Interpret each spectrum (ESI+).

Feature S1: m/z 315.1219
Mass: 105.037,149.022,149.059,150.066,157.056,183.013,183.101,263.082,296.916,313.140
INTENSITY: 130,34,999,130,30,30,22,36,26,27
assignment: -,-,C9H9O2+ (piece *CCOC(=O)c1ccccc1),-,-,-,-,-,-,-
Interpretation: [M+H]+ of C18H18O5, probably Diethylene glycol dibenzoate, O=C(OCCOCCOC(=O)c1ccccc1)c1ccccc1. A better scan would help confirm this. Confidence 0.87. Retention time: 0.8 min.
Candidates for C18H18O5 [M+H]+, with the chance of each: Diethylene glycol dibenzoate, O=C(OCCOCCOC(=O)c1ccccc1)c1ccccc1 0.87; other 0.13

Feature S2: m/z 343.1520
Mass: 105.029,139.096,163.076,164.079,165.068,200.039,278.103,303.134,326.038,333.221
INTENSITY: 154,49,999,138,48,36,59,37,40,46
assignment: -,-,C10H11O2+,-,C13H9+,-,-,-,-,-
Interpretation: Likely Di(propylene glycol) dibenzoate, CC(COCC(C)OC(=O)c1ccccc1)OC(=O)c1ccccc1 or a close isomer (C20H22O5, [M+H]+). Class: Benzene and substituted derivatives. A better scan would help confirm this. Confidence 0.79. Retention time: 0.9 min.
Candidates for C20H22O5 [M+H]+, with the chance of each: Di(propylene glycol) dibenzoate, CC(COCC(C)OC(=O)c1ccccc1)OC(=O)c1ccccc1 0.39; 2-(2-benzoyloxypropoxy)propyl benzoate, CC(COC(=O)c1ccccc1)OCC(C)OC(=O)c1ccccc1 0.09; 3-(3-benzoyloxypropoxy)propyl benzoate, O=C(OCCCOCCCOC(=O)c1ccccc1)c1ccccc1 0.08; 2-(1-benzoyloxypropan-2-yloxy)propyl benzoate, CC(COC(=O)c1ccccc1)OC(C)COC(=O)c1ccccc1 0.07; other 0.37

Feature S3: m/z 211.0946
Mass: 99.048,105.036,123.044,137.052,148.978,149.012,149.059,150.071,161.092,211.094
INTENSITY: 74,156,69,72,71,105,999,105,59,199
assignment: -,-,C7H7O2+ (piece *OC(=O)c1ccccc1),-,-,-,C9H9O2+ (piece *CCOC(=O)c1ccccc1),-,-,-
Interpretation: [M+H]+ of C11H14O4, probably 2-(2-Hydroxyethoxy)ethyl benzoate, O=C(OCCOCCO)c1ccccc1. A better scan would help confirm this. Confidence 0.76. Retention time: 0.9 min.
Candidates for C11H14O4 [M+H]+, with the chance of each: 2-(2-Hydroxyethoxy)ethyl benzoate, O=C(OCCOCCO)c1ccccc1 0.76; other 0.24

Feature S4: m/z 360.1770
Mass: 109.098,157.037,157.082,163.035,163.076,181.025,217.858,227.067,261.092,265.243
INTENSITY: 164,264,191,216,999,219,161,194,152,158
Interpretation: Composition C20H26NO5+; not identified further. A better scan would help confirm this. Much of the strong signal is not assigned to this ion. Retention time: 1.0 min.

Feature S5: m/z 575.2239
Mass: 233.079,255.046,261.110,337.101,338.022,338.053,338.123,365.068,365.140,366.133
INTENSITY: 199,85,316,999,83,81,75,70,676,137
assignment: -,-,-,C18H18NaO5+,-,-,-,C20H13O7+,-,-
Interpretation: Ion C31H36NaO9+, likely [M+Na]+ of C31H36O9; structure open. A better scan would help confirm this. Confidence 0.71. Retention time: 1.1 min.

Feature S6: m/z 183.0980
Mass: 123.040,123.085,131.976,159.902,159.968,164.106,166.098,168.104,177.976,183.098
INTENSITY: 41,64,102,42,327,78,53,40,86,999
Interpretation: Tentative composition C6H11N6O+. A better scan would help confirm this. Retention time: 1.2 min.

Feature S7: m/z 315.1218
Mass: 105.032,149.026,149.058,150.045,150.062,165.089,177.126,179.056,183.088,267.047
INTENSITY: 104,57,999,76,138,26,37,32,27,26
assignment: C7H5O+,-,C9H9O2+,-,-,-,-,-,-,-
Interpretation: Likely Diethylene glycol dibenzoate, O=C(OCCOCCOC(=O)c1ccccc1)c1ccccc1 or a close isomer (C18H18O5, [M+H]+). Confidence 0.87. Retention time: 1.4 min.
Candidates for C18H18O5 [M+H]+, with the chance of each: Diethylene glycol dibenzoate, O=C(OCCOCCOC(=O)c1ccccc1)c1ccccc1 0.41; other 0.59

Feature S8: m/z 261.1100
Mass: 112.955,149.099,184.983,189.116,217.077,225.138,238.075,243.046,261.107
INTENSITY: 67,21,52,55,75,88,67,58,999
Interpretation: Composition C13H18NaO4+; not identified further. This ion alone may not settle the call. Retention time: 1.4 min.

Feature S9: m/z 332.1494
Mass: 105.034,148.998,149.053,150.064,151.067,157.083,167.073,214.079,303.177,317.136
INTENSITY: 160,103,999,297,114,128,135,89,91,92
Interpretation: Composition C18H22NO5+; not identified further. A better scan would help confirm this. Much of the strong signal is not assigned to this ion. Retention time: 1.5 min.

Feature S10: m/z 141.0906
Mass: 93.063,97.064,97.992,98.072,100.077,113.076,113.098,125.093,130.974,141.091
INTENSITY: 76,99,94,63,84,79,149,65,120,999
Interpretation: Composition C8H13O2+; not identified further. A better scan would help confirm this. Retention time: 1.6 min.

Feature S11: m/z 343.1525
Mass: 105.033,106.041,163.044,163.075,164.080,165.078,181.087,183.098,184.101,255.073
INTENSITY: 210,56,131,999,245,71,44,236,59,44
assignment: C7H5O+,-,-,C10H11O2+,-,-,C10H13O3+,-,-,-
Interpretation: Tentatively Di(propylene glycol) dibenzoate, CC(COCC(C)OC(=O)c1ccccc1)OC(=O)c1ccccc1 (C20H22O5, [M+H]+). Class: Benzene and substituted derivatives. Confidence 0.55. Retention time: 1.7 min.
Candidates for C20H22O5 [M+H]+, with the chance of each: Di(propylene glycol) dibenzoate, CC(COCC(C)OC(=O)c1ccccc1)OC(=O)c1ccccc1 0.55; 2-(2-benzoyloxypropoxy)propyl benzoate, CC(COC(=O)c1ccccc1)OCC(C)OC(=O)c1ccccc1 0.20; 3-(3-benzoyloxypropoxy)propyl benzoate, O=C(OCCCOCCCOC(=O)c1ccccc1)c1ccccc1 0.06; 2-(1-benzoyloxypropan-2-yloxy)propyl benzoate, CC(COC(=O)c1ccccc1)OC(C)COC(=O)c1ccccc1 0.06; other 0.13

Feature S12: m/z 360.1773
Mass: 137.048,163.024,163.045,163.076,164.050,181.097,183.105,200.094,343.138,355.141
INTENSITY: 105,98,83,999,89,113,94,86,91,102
assignment: -,-,-,C10H11O2+,-,-,-,-,-,-
Interpretation: [M+NH4]+ of C20H22O5; a weak lead is Di(propylene glycol) dibenzoate, CC(COCC(C)OC(=O)c1ccccc1)OC(=O)c1ccccc1 or something close to it. A better scan would help confirm this. Confidence 0.59. Retention time: 1.7 min.
Candidates for C20H22O5 [M+NH4]+, with the chance of each: Di(propylene glycol) dibenzoate, CC(COCC(C)OC(=O)c1ccccc1)OC(=O)c1ccccc1 0.26; 2-(2-benzoyloxypropoxy)propyl benzoate, CC(COC(=O)c1ccccc1)OCC(C)OC(=O)c1ccccc1 0.09; 2-(1-benzoyloxypropan-2-yloxy)propyl benzoate, CC(COC(=O)c1ccccc1)OC(C)COC(=O)c1ccccc1 0.08; 3-(3-benzoyloxypropoxy)propyl benzoate, O=C(OCCCOCCCOC(=O)c1ccccc1)c1ccccc1 0.06; other 0.51

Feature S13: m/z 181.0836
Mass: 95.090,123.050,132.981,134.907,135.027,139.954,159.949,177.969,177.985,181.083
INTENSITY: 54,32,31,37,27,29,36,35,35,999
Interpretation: Tentative composition C8H14NaO3+. This ion alone may not settle the call. Retention time: 1.7 min.

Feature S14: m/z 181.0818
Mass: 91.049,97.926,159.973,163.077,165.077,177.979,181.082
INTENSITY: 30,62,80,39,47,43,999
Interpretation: Tentative composition C8H14NaO3+. This ion alone may not settle the call. Retention time: 1.7 min.

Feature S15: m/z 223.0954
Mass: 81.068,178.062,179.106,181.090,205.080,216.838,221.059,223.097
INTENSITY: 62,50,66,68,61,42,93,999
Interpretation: Tentative composition C12H15O4+. Retention time: 1.8 min.

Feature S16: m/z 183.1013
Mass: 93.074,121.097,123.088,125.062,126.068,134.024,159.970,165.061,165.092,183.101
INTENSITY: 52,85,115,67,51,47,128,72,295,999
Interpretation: Tentative composition C10H15O3+. Retention time: 1.9 min.

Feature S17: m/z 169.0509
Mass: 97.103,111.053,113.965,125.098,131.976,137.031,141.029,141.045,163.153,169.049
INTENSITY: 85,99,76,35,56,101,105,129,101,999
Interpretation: Composition C8H9O4+; not identified further. A better scan would help confirm this. Retention time: 1.9 min.

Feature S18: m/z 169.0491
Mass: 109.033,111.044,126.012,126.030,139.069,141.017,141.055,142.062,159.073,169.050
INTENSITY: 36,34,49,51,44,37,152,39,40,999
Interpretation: Tentative composition C8H9O4+. Retention time: 2.0 min.

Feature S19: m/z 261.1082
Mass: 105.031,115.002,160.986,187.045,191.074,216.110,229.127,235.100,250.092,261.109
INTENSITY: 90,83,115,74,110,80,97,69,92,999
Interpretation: Composition C13H18NaO4+; not identified further. This ion alone may not settle the call. Retention time: 2.0 min.

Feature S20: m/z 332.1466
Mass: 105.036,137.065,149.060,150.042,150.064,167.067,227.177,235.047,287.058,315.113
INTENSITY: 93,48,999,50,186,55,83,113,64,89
assignment: -,-,C9H9O2+,-,-,-,-,-,-,-
Interpretation: Ion C18H22NO5+, likely [M+NH4]+ of C18H18O5; structure open. A better scan would help confirm this. Confidence 0.71. Retention time: 2.0 min.
Candidates for C18H18O5 [M+NH4]+, with the chance of each: Diethylene glycol dibenzoate, O=C(OCCOCCOC(=O)c1ccccc1)c1ccccc1 0.32; other 0.68

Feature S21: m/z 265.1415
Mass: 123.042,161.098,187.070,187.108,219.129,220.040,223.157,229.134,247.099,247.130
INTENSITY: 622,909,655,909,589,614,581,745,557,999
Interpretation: Tentative composition C15H21O4+. A better scan would help confirm this. Retention time: 2.1 min.

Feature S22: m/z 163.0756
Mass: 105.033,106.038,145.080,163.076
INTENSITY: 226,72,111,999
assignment: C7H5O+,-,-,C10H11O2+ precursor
Interpretation: Tentative composition C10H11O2+. Confidence 0.87. Retention time: 2.1 min.
Candidates for C10H10O2 [M+H]+, with the chance of each: Benzoylacetone, CC(=O)CC(=O)c1ccccc1 0.43; Allyl benzoate, C=CCOC(=O)c1ccccc1 0.05; other 0.52

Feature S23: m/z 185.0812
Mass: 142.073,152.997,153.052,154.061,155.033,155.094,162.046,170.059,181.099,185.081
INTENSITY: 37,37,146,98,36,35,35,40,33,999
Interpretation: Tentative composition C9H13O4+. Retention time: 2.1 min.

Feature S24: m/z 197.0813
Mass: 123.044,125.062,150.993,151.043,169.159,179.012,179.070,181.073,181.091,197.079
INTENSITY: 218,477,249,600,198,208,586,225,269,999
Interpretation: Tentative composition C10H13O4+. A better scan would help confirm this. Much of the strong signal is not assigned to this ion. Retention time: 2.2 min.

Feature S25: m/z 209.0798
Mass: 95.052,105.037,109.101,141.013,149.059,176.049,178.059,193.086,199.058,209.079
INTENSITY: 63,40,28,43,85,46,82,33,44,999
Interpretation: Tentative composition C11H13O4+. A better scan would help confirm this. Retention time: 2.2 min.

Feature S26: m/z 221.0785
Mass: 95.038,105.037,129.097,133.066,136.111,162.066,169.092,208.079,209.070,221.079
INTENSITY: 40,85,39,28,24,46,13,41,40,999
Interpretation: Tentative composition C10H14NaO4+. This ion alone may not settle the call. Retention time: 2.2 min.

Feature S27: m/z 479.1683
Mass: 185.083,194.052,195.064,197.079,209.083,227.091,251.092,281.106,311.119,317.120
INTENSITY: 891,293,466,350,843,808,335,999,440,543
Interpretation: Composition C20H31O13+; not identified further. A better scan would help confirm this. Retention time: 2.2 min.

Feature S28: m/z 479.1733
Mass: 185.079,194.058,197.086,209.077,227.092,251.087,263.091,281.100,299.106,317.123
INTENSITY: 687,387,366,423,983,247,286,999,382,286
assignment: C9H13O4+,-,-,-,C11H15O5+,-,C14H15O5+,C14H17O6+,-,C14H21O8+
Interpretation: Ion C20H31O13+, likely [M+H]+ of C20H30O13; structure open. Confidence 0.81. Retention time: 2.2 min.
Candidates for C20H30O13 [M+H]+, with the chance of each: Kelampayoside A, COc1cc(OC2OC(COC3OCC(O)(CO)C3O)C(O)C(O)C2O)cc(OC)c1OC 0.13; COc1cc(OC2OC(COC3OCC(O)C(O)C3O)C(O)C(O)C2O)cc(OC)c1OC 0.06; COc1cc(OC2OC(COC3OC(CO)C(O)C3O)C(O)C(O)C2O)cc(OC)c1OC 0.03; other 0.78

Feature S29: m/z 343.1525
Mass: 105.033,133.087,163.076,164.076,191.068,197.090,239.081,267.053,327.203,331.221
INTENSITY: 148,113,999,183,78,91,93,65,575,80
assignment: C7H5O+,-,C10H11O2+,-,-,-,-,-,-,-
Interpretation: Likely Di(propylene glycol) dibenzoate, CC(COCC(C)OC(=O)c1ccccc1)OC(=O)c1ccccc1 or a close isomer (C20H22O5, [M+H]+). Confidence 0.74. Retention time: 2.3 min.
Candidates for C20H22O5 [M+H]+, with the chance of each: Di(propylene glycol) dibenzoate, CC(COCC(C)OC(=O)c1ccccc1)OC(=O)c1ccccc1 0.43; other 0.57

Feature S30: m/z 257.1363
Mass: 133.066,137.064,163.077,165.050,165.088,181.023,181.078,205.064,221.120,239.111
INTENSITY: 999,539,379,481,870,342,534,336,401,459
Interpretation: Tentative composition C13H21O5+. A better scan would help confirm this. Much of the strong signal is not assigned to this ion. Retention time: 2.3 min.

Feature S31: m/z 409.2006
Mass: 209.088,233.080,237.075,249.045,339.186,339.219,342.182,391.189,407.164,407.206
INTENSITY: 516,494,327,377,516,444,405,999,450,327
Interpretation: Losses from the precursor: H2O to 391.189. Retention time: 2.3 min.

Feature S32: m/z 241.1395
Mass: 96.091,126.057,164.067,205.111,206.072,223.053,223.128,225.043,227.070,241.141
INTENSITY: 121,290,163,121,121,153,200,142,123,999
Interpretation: Losses from the precursor: H2O to 223.128. Retention time: 2.3 min.

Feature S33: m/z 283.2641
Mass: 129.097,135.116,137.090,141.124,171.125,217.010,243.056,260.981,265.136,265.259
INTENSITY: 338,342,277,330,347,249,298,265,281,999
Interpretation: Tentative composition C18H35O2+. A better scan would help confirm this. Retention time: 2.4 min.

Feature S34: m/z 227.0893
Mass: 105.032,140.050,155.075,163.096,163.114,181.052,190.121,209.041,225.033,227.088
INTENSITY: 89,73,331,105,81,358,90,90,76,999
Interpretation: Tentative composition C11H15O5+. A better scan would help confirm this. Retention time: 2.4 min.

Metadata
Source given for the study: environmental samples
Instrument: maXis
Run details: method: reverse phase C18, positive ESI, maXis II; setting: semi-arid steppe facility; material: soil swab near human cadaver; treatment: cadaver decomposition
Project: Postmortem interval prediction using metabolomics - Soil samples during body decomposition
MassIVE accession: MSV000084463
